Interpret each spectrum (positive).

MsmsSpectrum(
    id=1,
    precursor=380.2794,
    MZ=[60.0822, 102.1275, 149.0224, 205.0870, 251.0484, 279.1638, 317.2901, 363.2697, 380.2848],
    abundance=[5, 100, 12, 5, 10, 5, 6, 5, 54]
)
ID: Small ions: 102.1275 C6H16N+. Ranked ion formulas (unconfirmed): C22H38NO4+ (score 0.42, explains 48%). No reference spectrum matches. It comes off at 187 s.

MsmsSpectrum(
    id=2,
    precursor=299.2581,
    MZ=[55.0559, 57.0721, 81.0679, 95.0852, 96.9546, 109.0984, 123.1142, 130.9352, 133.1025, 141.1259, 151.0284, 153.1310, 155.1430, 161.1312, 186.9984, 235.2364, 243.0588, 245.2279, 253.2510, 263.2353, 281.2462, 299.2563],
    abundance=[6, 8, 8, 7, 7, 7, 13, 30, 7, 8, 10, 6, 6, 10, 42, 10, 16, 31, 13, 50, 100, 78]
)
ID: Neutral losses: H2O to 281.2462, 2 H2O to 263.2353, CH2O2 to 253.2510. Small ions: 95.0852 C7H11+. No confident formula. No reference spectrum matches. It comes off at 189 s.

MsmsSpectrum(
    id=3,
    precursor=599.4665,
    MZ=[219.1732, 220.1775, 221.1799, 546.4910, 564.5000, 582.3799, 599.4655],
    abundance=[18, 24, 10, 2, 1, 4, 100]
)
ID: Ion formula probably C36H64NaO5+. This ion alone may not settle the call. It comes off at 193 s.

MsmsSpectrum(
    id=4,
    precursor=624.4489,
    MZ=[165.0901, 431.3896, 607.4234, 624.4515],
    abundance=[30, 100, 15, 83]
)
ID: Ranked ion formulas (unconfirmed): C35H62NO8+ (score 0.84, explains 95%). Top candidate: [M+NH4]+ of C35H58O8. If C35H62NO8+: assigned ions: 607.4234 C35H59O8+, 431.3896 C29H51O2+, 165.0901 C10H13O2+. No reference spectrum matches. It comes off at 193 s.

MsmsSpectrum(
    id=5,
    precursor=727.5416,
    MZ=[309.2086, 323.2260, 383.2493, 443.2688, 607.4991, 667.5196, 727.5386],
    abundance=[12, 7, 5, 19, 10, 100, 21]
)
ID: Neutral losses: C2H4O2 to 667.5196. Ranked ion formulas (unconfirmed): C40H76N2O7P+ (score 0.13, explains 100%). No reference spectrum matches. It comes off at 193 s.

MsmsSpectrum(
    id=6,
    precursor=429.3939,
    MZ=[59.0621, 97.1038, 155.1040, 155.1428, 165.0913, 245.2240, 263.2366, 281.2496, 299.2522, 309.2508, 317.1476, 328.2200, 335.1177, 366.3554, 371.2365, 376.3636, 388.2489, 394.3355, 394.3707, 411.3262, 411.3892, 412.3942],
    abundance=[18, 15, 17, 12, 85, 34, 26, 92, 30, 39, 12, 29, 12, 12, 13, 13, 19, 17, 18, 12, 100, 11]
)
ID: No confident formula. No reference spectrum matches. It comes off at 195 s.

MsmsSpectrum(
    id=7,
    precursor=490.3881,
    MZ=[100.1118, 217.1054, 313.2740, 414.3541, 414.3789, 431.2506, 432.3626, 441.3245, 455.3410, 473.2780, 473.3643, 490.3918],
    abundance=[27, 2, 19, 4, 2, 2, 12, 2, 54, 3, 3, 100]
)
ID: C30H52NO4+; most likely C30H51NO4 as [M+H]+. No structure assigned. It comes off at 200 s.

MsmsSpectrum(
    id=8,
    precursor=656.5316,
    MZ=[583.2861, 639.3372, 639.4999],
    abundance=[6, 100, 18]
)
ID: Ion formula probably C34H74NO10+. This scan alone may not settle the call. Some main peaks are unassigned, so the spectrum may be mixed. It comes off at 200 s.

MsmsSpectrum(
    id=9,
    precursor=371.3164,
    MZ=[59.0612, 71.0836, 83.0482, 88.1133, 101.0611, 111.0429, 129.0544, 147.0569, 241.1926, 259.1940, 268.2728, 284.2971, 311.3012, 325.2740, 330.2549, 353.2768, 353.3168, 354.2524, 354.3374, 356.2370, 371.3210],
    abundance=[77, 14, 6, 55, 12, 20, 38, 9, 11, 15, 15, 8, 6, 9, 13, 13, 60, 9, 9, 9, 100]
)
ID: Neutral losses: C2H6O to 325.2740. Small ions: 59.0612 C2H7N2+. No confident formula. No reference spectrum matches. It comes off at 202 s.

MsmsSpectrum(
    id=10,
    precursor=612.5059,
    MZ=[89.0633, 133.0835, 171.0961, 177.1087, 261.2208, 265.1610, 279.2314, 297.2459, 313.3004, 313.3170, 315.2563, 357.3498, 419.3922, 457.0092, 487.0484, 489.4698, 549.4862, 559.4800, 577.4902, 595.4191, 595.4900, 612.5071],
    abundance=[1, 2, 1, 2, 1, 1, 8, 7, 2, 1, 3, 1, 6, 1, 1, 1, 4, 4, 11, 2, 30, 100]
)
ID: Ion formula probably C32H70NO9+. It comes off at 203 s.

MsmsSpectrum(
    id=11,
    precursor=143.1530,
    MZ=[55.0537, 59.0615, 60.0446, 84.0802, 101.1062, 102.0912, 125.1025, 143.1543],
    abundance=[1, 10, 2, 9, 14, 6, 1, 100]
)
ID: C8H19N2+; most likely C8H18N2 as [M+H]+. No structure assigned. Likely class: Organonitrogen compounds. Confidence 0.87. It comes off at 204 s.
Peak assignments: 55.0537 C4H7+ (loss of C4H12N2); 84.0802 C5H10N+ (loss of C3H9N); 101.1062 C5H13N2+ (loss of C3H6); 143.1543 precursor
Chance of each structure for C8H18N2 [M+H]+: N,N'-di(propan-2-yl)ethene-1,2-diamine, CC(C)NC=CNC(C)C 0.06; N,N'-di(propan-2-yl)ethanimidamide, CC(=NC(C)C)NC(C)C 0.06; something else 0.88

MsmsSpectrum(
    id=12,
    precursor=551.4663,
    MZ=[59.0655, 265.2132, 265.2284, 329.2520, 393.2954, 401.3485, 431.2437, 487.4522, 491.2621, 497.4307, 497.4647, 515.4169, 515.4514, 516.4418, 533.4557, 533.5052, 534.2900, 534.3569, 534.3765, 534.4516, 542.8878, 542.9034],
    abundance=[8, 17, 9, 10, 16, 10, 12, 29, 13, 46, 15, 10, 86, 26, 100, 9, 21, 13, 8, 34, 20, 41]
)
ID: Neutral losses: H2O to 533.4557, 3 H2O to 497.4307. No confident formula. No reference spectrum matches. It comes off at 205 s.

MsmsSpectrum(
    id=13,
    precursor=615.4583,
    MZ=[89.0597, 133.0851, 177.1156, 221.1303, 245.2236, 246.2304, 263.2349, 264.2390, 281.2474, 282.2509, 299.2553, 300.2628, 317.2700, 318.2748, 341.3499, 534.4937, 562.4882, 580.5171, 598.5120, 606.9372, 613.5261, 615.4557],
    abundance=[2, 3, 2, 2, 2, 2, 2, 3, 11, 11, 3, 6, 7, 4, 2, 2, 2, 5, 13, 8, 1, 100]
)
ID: Small ions: 89.0597 C4H9O2+. Possible markers: 89.0597 (polyethylene glycol unit). No confident formula. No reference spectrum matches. It comes off at 208 s.

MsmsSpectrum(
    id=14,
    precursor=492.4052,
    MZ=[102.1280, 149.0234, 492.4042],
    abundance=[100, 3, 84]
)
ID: Ion formula probably C30H54NO4+. Confidence 0.81. It comes off at 210 s.

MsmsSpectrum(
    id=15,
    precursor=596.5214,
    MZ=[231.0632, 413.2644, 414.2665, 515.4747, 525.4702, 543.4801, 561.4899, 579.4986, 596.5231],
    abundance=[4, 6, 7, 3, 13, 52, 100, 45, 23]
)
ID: Ion formula probably C36H70NO5+. Confidence 0.76. It comes off at 211 s.
Peak assignments: 543.4801 C36H63O3+ (loss of 2 H2O + NH3); 561.4899 C36H65O4+ (loss of H2O + NH3); 579.4986 C36H67O5+ (loss of NH3); 596.5231 precursor

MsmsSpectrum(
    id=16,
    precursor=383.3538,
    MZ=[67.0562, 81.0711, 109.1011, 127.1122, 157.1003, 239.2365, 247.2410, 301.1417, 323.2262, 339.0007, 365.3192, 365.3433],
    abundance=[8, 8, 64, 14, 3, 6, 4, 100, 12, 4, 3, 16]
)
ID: Ion formula probably C24H47O3+. It comes off at 217 s.

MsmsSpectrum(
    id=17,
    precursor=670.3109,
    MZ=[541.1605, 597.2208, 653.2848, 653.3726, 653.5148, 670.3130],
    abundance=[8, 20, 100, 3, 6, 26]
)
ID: Ranked ion formulas (unconfirmed): C36H45N3NaO8+ (score 0.22, explains 78%); C36H43F3N3O6+ (score 0.11, explains 78%). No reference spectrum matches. It comes off at 221 s.

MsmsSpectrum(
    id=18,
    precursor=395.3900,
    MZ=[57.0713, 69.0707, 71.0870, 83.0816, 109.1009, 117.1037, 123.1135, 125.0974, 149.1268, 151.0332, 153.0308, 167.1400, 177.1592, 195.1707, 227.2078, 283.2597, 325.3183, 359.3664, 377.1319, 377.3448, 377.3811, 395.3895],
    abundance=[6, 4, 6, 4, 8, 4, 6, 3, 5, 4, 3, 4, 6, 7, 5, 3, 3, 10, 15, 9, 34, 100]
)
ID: Neutral losses: 2 H2O to 359.3664. Small ions: 109.1009 C8H13+, 69.0707 C5H9+. No confident formula. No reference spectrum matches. It comes off at 222 s.

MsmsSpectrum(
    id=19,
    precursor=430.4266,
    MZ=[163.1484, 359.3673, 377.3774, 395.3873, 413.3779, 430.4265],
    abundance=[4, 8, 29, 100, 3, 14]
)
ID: C26H56NO3+; most likely C26H52O3 as [M+NH4]+. No structure assigned. Likely class: Fatty Acyls. Confidence 0.98. It comes off at 222 s.
Peak assignments: 359.3673 C26H47+ (loss of H9NO3); 377.3774 C26H49O+ (loss of 2 H2O + NH3); 395.3873 C26H51O2+ (loss of H2O + NH3); 430.4265 precursor
Chance of each structure for C26H52O3 [M+NH4]+: 16-hydroxyhexacosanoic acid, CCCCCCCCCCC(O)CCCCCCCCCCCCCCC(=O)O 0.05; 17-hydroxyhexacosanoic acid, CCCCCCCCCC(O)CCCCCCCCCCCCCCCC(=O)O 0.04; 15-hydroxyhexacosanoic acid, CCCCCCCCCCCC(O)CCCCCCCCCCCCCC(=O)O 0.04; 14-hydroxyhexacosanoic acid, CCCCCCCCCCCCC(O)CCCCCCCCCCCCC(=O)O 0.04; 20-hydroxyhexacosanoic acid, CCCCCCC(O)CCCCCCCCCCCCCCCCCCC(=O)O 0.04; something else 0.79

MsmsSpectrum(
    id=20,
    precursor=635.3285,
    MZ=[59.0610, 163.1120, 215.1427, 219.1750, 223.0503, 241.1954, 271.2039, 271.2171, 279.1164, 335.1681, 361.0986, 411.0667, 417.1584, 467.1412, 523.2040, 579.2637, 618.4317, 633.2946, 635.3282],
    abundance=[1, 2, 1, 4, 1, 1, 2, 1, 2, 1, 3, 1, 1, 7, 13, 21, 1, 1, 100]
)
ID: Neutral losses: C4H8 to 579.2637. Small ions: 163.1120 C11H15O+, 59.0610 C2H7N2+. No confident formula. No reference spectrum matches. It comes off at 223 s.

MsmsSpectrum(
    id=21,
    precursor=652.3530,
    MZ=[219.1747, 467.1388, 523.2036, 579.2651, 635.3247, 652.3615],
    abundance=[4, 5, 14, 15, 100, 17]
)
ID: Ion formula probably C34H56NO7P2+. Confidence 0.57. It comes off at 223 s.
Peak assignments: 219.1747 C15H23O+; 467.1388 C22H29O7P2+; 523.2036 C26H37O7P2+; 579.2651 C30H45O7P2+ (loss of C4H11N); 635.3247 C34H53O7P2+ (loss of NH3)

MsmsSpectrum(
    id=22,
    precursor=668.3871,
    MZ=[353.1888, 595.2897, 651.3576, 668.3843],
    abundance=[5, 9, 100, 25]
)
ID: Neutral losses: NH3 to 651.3576. Ranked ion formulas (unconfirmed): C44H53ClF2N+ (score 0.09, explains 100%). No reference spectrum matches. It comes off at 223 s.

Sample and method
Species: Homo sapiens
Sample: clinical group: Diabetic; neuropathy: Neuropathy; method: reversed-phase LC-MS QTOF positive mode; material: plasma
Title: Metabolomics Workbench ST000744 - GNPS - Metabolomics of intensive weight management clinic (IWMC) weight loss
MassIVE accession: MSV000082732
